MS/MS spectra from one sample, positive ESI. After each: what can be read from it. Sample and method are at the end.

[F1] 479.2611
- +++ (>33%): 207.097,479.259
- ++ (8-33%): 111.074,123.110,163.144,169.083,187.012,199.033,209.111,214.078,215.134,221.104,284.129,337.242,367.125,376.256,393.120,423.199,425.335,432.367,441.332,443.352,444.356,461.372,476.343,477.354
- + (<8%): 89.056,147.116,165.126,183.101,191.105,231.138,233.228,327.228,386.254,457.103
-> Losses from the precursor: C4H8 to 423.199. Retention time: 5.3 min.

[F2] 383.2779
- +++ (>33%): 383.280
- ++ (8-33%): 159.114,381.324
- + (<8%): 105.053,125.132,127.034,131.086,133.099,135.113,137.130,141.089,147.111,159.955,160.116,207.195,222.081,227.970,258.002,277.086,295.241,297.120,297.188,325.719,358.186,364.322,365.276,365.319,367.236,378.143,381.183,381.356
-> Low-mass fragments fit 147.111 C6H15N2O2+, 125.132 C9H17+, 105.053 C4H9O3+. Retention time: 5.3 min.

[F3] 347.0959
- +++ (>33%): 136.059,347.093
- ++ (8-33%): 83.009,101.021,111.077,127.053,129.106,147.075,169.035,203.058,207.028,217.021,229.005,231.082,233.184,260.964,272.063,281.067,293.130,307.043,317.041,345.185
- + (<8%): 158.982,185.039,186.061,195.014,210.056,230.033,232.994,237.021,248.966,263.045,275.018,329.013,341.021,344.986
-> Losses from the precursor: C2H5NO2 to 272.063. Low-mass fragments fit 147.075 C5H11N2O3+. Retention time: 0.3 min.

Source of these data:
Sample origin: Homo sapiens
Acquired on: maXis
Material: skin
Clinical group: healthy
Dataset: DrugMetabolism
